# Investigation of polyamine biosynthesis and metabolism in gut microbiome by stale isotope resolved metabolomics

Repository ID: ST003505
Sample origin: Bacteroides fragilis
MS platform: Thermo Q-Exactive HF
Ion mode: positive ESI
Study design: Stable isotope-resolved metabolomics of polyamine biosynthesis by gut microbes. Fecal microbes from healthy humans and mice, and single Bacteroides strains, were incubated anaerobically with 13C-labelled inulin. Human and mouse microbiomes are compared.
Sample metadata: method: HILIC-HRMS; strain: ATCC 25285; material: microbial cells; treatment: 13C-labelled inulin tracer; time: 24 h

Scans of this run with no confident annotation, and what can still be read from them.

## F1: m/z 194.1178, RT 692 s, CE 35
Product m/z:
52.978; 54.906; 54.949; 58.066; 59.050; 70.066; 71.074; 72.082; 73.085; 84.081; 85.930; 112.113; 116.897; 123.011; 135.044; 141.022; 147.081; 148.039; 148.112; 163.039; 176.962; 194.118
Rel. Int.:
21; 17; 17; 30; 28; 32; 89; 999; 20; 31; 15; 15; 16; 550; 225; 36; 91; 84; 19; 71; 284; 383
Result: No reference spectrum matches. No confident formula. Low-mass fragments fit 72.082 C4H10N+. The spectrum may be mixed.

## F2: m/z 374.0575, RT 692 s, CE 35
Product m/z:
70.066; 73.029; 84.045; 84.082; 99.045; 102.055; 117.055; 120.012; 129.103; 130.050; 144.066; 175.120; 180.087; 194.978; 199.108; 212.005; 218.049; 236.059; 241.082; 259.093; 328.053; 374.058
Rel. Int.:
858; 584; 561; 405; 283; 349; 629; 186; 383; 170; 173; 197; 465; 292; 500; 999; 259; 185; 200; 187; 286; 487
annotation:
C4H8N+; C3H5O2+; C4H6NO+; C5H10N+; C5H7O2+; C4H8NO2+; C5H9O3+; C3H6NO2S+; -; C5H8NO3+; C6H10NO3+; -; C6H14NO5+ (C5H6O4S2 lost); -; -; -; C8H12NO4S+ (C3H8O5S lost); C8H14NO5S+ (C3H6O4S lost); -; -; C10H18NO7S2+ (CH2O2 lost); precursor
Result: Ion C11H20NO9S2+, likely [M+H]+ of C11H19NO9S2; structure open.
Candidates for C11H19NO9S2 [M+H]+, with the chance of each: O=C(O)CSSCC(NCC(=O)C(O)C(O)C(O)CO)C(=O)O (in silico), p=0.21; not listed, p=0.79

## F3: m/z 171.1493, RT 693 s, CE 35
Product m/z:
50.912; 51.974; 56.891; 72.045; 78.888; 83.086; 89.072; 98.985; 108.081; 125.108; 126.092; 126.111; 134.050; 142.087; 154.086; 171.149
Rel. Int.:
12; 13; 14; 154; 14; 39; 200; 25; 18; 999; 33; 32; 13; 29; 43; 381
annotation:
-; -; -; C3H6NO+ (C6H13N lost); -; -; C3H9N2O+ (C6H10 lost); -; -; C7H13N2+ (C2H6O lost); -; -; -; -; -; precursor
Result: Ion C9H19N2O+, likely [M+H]+ of C9H18N2O; structure open. The spectrum may be mixed.

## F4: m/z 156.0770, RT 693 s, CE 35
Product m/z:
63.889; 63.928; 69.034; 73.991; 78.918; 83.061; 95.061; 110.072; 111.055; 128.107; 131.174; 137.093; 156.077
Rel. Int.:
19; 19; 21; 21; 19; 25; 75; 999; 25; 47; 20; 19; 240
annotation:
-; -; -; -; -; -; C5H7N2+ (CH3NO2 lost); C5H8N3+ (CH2O2 lost); -; -; -; -; precursor
Result: [M+H]+ of C6H9N3O2; probably histidine, NC(Cc1c[nH]cn1)C(=O)O or a near isomer.
Candidates for C6H9N3O2 [M+H]+, with the chance of each: histidine, NC(Cc1c[nH]cn1)C(=O)O, p=0.44; not listed, p=0.56

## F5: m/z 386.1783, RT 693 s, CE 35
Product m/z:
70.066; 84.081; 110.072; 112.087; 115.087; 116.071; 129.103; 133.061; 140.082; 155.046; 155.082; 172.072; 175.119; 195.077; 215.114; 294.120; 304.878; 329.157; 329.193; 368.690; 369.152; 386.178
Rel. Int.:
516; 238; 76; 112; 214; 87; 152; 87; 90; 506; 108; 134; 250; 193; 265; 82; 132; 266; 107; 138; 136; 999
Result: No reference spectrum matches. No confident formula. Losses from the precursor: NH3 to 369.152. Low-mass fragments fit 172.072 C6H10N3O3+, 155.082 C7H11N2O2+, 155.046 C6H7N2O3+, 140.082 C6H10N3O+, 129.103 C6H13N2O+, 116.071 C5H10NO2+, 115.087 C5H11N2O+, 112.087 C5H10N3+, 110.072 C5H8N3+, 84.081 C5H10N+, 70.066 C4H8N+.

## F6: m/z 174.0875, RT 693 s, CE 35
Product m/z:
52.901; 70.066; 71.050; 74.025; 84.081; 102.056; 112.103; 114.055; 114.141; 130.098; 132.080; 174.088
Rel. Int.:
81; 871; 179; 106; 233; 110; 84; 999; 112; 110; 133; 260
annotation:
-; C4H8N+ (C2H4N2O3 lost); C4H7O+ (C2H5N3O2 lost); C2H4NO2+ (C4H8N2O lost); C5H10N+ (CH2N2O3 lost); C4H8NO2+ (C2H4N2O lost); -; C5H8NO2+ (CH4N2O lost); -; C5H12N3O+ (CO2 lost); -; precursor
Result: [M+H]+ of C6H11N3O3; a weak lead is 2-oxoarginine, N=C(N)NCCCC(=O)C(=O)O or something close to it. Class: Carboxylic acids and derivatives.
Candidates for C6H11N3O3 [M+H]+, with the chance of each: 2-oxoarginine, N=C(N)NCCCC(=O)C(=O)O, p=0.39; not listed, p=0.61

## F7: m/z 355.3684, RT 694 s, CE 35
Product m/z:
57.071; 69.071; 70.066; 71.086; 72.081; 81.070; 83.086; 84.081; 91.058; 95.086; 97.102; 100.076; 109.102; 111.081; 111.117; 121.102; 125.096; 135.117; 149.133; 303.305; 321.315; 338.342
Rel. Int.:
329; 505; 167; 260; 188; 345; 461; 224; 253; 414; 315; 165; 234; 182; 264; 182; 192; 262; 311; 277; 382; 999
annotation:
C4H9+; C5H9+; C4H8N+; C5H11+; C4H10N+; C6H9+; C6H11+; C5H10N+; -; C7H11+; C7H13+; C5H10NO+; C8H13+; C7H11O+; C8H15+; C9H13+; C8H13O+; C10H15+; C11H17+; -; -; -
Result: Ion formula C22H47N2O+; adduct and structure open.

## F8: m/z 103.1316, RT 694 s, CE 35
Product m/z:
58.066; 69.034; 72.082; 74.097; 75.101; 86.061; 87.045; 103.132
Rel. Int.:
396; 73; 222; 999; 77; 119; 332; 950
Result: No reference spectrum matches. No confident formula.

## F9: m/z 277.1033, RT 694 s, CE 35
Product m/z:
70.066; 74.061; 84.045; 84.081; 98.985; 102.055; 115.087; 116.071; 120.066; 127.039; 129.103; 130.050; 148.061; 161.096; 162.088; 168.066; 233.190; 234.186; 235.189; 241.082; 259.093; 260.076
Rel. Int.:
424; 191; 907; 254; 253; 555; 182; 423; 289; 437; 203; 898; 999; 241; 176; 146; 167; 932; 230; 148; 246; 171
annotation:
C4H8N+; C3H8NO+; C4H6NO+ (C6H11NO6 lost); C5H10N+ (C5H7NO7 lost); -; C4H8NO2+ (C6H9NO5 lost); C5H11N2O+ (C5H6O6 lost); C5H10NO2+ (C5H7NO5 lost); C4H10NO3+ (C6H7NO4 lost); C6H7O3+ (C4H10N2O4 lost); C6H13N2O+ (C4H4O6 lost); C5H8NO3+ (C5H9NO4 lost); C5H10NO4+ (C5H7NO3 lost); -; -; C8H10NO3+ (C2H7NO4 lost); -; -; -; -; C10H15N2O6+ (H2O lost); -
Result: [M+H]+ of C10H16N2O7, probably .gamma.-Glutamyl-L-glutamic Acid, NC(CCC(=O)NC(CCC(=O)O)C(=O)O)C(=O)O. A better scan would help confirm this.
Candidates for C10H16N2O7 [M+H]+, with the chance of each: .gamma.-Glutamyl-L-glutamic Acid, NC(CCC(=O)NC(CCC(=O)O)C(=O)O)C(=O)O, p=0.71; Glu-glu, NC(CCC(=O)O)C(=O)NC(CCC(=O)O)C(=O)O, p=0.03; CC(O)C(NC(=O)CCC(NC=O)C(=O)O)C(=O)O (in silico), p=0.03; not listed, p=0.23

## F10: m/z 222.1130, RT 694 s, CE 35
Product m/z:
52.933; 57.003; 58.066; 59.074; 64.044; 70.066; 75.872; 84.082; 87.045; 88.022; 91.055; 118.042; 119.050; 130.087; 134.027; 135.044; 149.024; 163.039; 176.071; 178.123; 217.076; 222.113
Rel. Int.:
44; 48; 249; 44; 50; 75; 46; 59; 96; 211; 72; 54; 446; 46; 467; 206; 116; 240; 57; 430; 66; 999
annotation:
-; -; C3H8N+ (C9H8O3 lost); -; -; C4H8N+ (C8H8O3 lost); -; C5H10N+ (C7H6O3 lost); C4H7O2+ (C8H9NO lost); -; C7H7+ (C5H9NO3 lost); C8H6O+•; C8H7O+ (C4H9NO2 lost); C6H12NO2+ (C6H4O lost); -; C8H7O2+ (C4H9NO lost); C8H5O3+ (C4H11N lost); C9H7O3+ (C3H9N lost); C10H10NO2+ (C2H6O lost); C11H16NO+ (CO2 lost); -; precursor
Result: Tentative composition C12H16NO3+. This ion alone may not settle the call.

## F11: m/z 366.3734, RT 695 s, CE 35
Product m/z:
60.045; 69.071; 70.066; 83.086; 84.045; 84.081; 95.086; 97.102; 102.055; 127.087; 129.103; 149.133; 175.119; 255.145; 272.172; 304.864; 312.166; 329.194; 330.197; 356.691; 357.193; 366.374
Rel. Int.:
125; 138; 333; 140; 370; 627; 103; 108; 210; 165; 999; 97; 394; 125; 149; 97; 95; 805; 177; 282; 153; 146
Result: Tentative composition C24H48NO+. A better scan would help confirm this. Some main peaks are unassigned, so the spectrum may be mixed. The spectrum may be mixed.

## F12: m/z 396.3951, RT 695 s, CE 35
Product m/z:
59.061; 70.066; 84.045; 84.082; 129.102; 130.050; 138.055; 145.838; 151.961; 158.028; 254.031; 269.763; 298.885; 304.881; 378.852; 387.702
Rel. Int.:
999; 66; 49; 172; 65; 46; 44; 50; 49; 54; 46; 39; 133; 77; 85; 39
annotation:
C2H7N2+; C4H8N+; C4H6NO+; C5H10N+; C6H13N2O+; -; -; -; -; -; -; -; -; -; -; -
Result: Tentative composition C24H50N3O+. This ion alone may not settle the call.

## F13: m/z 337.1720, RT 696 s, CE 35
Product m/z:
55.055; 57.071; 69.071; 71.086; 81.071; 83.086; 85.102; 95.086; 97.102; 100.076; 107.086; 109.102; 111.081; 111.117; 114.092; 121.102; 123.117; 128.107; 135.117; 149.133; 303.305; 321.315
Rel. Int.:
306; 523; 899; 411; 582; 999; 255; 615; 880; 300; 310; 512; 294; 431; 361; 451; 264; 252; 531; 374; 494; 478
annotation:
C4H7+; C4H9+; C5H9+; C5H11+; C6H9+; C6H11+; C6H13+; C7H11+; C7H13+; C5H10NO+; C8H11+; C8H13+; C7H11O+; C8H15+; C6H12NO+; C9H13+; C9H15+; C7H14NO+; C10H15+; -; -; -
Result: Ion C12H25N4O7+, likely [M+H]+ of C12H24N4O7; structure open. A better scan would help confirm this.

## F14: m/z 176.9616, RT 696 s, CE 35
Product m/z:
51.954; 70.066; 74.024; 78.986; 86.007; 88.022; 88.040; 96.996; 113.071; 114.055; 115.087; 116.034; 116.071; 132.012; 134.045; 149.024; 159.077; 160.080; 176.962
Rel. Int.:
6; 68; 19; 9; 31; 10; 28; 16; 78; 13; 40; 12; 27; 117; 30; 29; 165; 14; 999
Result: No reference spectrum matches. No confident formula.

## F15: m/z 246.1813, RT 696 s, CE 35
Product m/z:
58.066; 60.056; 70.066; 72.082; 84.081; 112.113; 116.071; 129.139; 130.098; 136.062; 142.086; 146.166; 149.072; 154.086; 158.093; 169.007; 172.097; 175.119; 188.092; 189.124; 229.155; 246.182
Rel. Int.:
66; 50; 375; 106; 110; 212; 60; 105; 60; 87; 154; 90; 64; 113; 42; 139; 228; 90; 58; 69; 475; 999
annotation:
C3H8N+ (C8H16N2O3 lost); -; C4H8N+ (C7H16N2O3 lost); C4H10N+ (C7H14N2O3 lost); C5H10N+ (C6H14N2O3 lost); C7H14N+ (C4H10N2O3 lost); C5H10NO2+ (C6H14N2O lost); C7H17N2+ (C4H7NO3 lost); C5H12N3O+ (C6H12O2 lost); -; C7H12NO2+ (C4H12N2O lost); C7H20N3+ (C4H4O3 lost); -; C8H12NO2+ (C3H12N2O lost); C6H12N3O2+ (C5H12O lost); -; C8H14NO3+ (C3H10N2 lost); -; -; C8H17N2O3+ (C3H7N lost); C11H21N2O3+ (NH3 lost); precursor
Result: [M+H]+ of C11H23N3O3; a weak lead is N8-succinylspermidine, NCCCNCCCCNC(=O)CCC(=O)O or something close to it.
Candidates for C11H23N3O3 [M+H]+, with the chance of each: N8-succinylspermidine, NCCCNCCCCNC(=O)CCC(=O)O, p=0.45; 4-[4-aminobutyl(3-aminopropyl)amino]-4-oxobutanoic acid, NCCCCN(CCCN)C(=O)CCC(=O)O, p=0.04; not listed, p=0.51

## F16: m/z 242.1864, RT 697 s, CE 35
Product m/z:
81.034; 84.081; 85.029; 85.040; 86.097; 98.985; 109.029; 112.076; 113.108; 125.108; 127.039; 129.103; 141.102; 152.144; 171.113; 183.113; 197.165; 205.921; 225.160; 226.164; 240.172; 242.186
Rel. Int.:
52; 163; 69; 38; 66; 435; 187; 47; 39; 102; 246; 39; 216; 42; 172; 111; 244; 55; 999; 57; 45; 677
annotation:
C5H5O+ (C7H19N3O lost); C5H10N+ (C7H14N2O2 lost); C4H5O2+ (C8H19N3 lost); -; C5H12N+ (C7H12N2O2 lost); -; C6H5O2+ (C6H19N3 lost); C6H10NO+ (C6H14N2O lost); -; C7H13N2+ (C5H11NO2 lost); -; -; C7H13N2O+ (C5H11NO lost); C10H18N+ (C2H6N2O2 lost); C8H15N2O2+ (C4H9N lost); C9H15N2O2+ (C3H9N lost); C11H21N2O+ (CH3NO lost); -; C12H21N2O2+ (NH3 lost); -; -; precursor
Result: Ion C12H24N3O2+, likely [M+H]+ of C12H23N3O2; structure open.
Candidates for C12H23N3O2 [M+H]+, with the chance of each: 3-(4-aminobutyl)-6-(2-methylpropyl)piperazine-2,5-dione, CC(C)CC1NC(=O)C(CCCCN)NC1=O, p=0.13; not listed, p=0.87

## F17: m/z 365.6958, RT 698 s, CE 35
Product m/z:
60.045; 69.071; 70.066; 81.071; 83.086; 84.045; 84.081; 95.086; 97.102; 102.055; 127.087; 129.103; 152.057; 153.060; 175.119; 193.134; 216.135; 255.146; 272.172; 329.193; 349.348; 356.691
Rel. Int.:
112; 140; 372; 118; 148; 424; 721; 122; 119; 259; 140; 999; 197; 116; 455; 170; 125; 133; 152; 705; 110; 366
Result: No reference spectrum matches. No confident formula. Low-mass fragments fit 129.103 C6H13N2O+, 127.087 C6H11N2O+, 102.055 C4H8NO2+, 97.102 C7H13+, 95.086 C7H11+, 84.081 C5H10N+, 84.045 C4H6NO+, 83.086 C6H11+, 81.071 C6H9+, 70.066 C4H8N+.

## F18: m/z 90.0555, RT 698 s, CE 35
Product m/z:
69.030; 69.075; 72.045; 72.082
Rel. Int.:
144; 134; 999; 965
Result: Tentative composition C3H8NO2+.

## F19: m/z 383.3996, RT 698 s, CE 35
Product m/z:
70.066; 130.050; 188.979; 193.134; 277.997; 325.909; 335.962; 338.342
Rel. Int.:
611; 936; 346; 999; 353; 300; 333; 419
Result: Tentative composition C24H51N2O+. This ion alone may not settle the call. Some main peaks are unassigned, so the spectrum may be mixed.

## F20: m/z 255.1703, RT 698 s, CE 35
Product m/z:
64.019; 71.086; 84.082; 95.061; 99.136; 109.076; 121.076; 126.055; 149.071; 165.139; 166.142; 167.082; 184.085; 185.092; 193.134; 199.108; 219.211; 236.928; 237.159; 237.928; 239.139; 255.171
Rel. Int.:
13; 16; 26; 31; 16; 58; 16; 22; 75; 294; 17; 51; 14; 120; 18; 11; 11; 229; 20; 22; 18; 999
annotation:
-; C5H11+ (C8H12N2O3 lost); C5H10N+ (C8H13NO3 lost); C5H7N2+ (C8H16O3 lost); -; C6H9N2+ (C7H14O3 lost); C7H9N2+ (C6H14O3 lost); C6H8NO2+ (C7H15NO lost); -; C10H17N2+ (C3H6O3 lost); -; C8H11N2O2+ (C5H12O lost); -; C8H13N2O3+ (C5H10 lost); C11H17N2O+ (C2H6O2 lost); -; -; -; -; -; C12H19N2O3+ (CH4 lost); precursor
Result: Tentative composition C13H23N2O3+.

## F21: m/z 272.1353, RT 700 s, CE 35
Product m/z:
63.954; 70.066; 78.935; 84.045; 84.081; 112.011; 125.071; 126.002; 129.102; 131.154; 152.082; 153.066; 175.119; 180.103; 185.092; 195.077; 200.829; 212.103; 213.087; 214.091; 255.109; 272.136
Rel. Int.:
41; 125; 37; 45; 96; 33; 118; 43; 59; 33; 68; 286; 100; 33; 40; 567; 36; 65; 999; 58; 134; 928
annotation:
-; C4H8N+; -; C4H6NO+ (C6H12N4O3 lost); C5H10N+ (C5H8N4O4 lost); -; C6H9N2O+ (C4H9N3O3 lost); -; C6H13N2O+ (C4H5N3O3 lost); -; C7H10N3O+ (C3H8N2O3 lost); C7H9N2O2+ (C3H9N3O2 lost); C6H15N4O2+ (C4H3NO2 lost); -; C8H13N2O3+ (C2H5N3O lost); C9H11N2O3+ (CH7N3O lost); -; C9H14N3O3+ (CH4N2O lost); C9H13N2O4+ (CH5N3 lost); -; -; precursor
Result: Ion C10H18N5O4+, likely [M+H]+ of C10H17N5O4; structure open. Class: Carboxylic acids and derivatives.
Candidates for C10H17N5O4 [M+H]+, with the chance of each: cyclo(L-arginyl-aspartyl), N=C(N)NCCCC1NC(=O)C(CC(=O)O)NC1=O, p=0.30; not listed, p=0.70

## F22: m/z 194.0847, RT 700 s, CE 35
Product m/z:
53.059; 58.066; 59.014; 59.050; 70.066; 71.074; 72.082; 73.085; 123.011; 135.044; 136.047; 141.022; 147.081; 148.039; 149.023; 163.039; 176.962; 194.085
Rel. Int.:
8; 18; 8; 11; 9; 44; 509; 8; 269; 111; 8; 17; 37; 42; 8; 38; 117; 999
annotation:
-; -; -; -; -; -; C4H10N+ (C3H6O3S lost); -; C3H7O3S+ (C4H9N lost); -; -; -; -; -; -; -; -; precursor
Result: Tentative composition C7H16NO3S+.
